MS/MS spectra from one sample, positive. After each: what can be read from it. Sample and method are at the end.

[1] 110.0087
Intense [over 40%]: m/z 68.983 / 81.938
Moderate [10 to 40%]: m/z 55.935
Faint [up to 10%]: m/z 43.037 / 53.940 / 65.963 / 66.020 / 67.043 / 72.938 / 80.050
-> Reads as inorganic or metal-containing ion.

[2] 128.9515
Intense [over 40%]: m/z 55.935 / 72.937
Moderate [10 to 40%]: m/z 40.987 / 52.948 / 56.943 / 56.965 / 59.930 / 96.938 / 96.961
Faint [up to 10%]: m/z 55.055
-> Reads as inorganic or metal-containing ion.

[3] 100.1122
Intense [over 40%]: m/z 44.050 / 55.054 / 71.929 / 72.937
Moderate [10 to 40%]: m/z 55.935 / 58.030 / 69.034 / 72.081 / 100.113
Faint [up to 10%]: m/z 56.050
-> Ion C6H14N+, likely [M+H]+ of C6H13N; structure open. Much of the strong signal is not assigned to this ion.

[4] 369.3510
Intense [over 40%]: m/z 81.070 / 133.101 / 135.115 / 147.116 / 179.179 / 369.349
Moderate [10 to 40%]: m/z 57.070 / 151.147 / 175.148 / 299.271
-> Ion formula probably C27H45+.
Assigned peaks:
  369.349 C27H45+ precursor
  299.271 C22H35+ loss of C5H10
  179.179 C13H23+ loss of C14H22
  175.148 C13H19+ loss of C14H26
  147.116 C11H15+
  133.101 C10H13+
  81.070 C6H9+
  57.070 C4H9+

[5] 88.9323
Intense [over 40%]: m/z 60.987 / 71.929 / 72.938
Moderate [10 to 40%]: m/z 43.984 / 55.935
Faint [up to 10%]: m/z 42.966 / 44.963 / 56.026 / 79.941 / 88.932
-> Reads as inorganic or metal-containing ion.

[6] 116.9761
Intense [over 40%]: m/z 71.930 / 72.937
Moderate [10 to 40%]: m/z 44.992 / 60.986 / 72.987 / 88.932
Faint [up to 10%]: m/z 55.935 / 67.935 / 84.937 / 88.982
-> Reads as inorganic or metal-containing ion.

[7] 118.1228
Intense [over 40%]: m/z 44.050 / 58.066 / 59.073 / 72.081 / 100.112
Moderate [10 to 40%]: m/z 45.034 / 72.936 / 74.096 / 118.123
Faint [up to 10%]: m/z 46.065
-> Likely N,N-Diethylethanolamine, CCN(CC)CCO (C6H15NO, [M+H]+).
Chance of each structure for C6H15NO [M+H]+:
  N,N-Diethylethanolamine, CCN(CC)CCO: 80%
  not listed: 20%
Assigned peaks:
  118.123 C6H16NO+ precursor
  100.112 C6H14N+ loss of H2O
  74.096 C4H12N+ loss of C2H4O
  72.081 C4H10N+ loss of C2H6O
  58.066 C3H8N+ loss of C3H8O
  46.065 C2H8N+ loss of C4H8O
  45.034 C2H5O+ loss of C4H11N
  44.050 C2H6N+ loss of C4H10O

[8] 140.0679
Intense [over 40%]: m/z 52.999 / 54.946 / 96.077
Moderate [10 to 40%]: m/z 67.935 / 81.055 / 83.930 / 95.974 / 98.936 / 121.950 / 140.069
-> Ion formula probably C5H11NNaO2+. The call may need more than this one scan.
Assigned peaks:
  140.069 C5H11NNaO2+ precursor
  96.077 C4H11NNa+ loss of CO2
  52.999 CH2NaO+ loss of C4H9NO

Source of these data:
Source: Homo sapiens
Mass spectrometer: 6545 Q-TOF LC/MS
Dataset: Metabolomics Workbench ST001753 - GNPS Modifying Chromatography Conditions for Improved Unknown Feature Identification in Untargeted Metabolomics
Keywords: GNPS
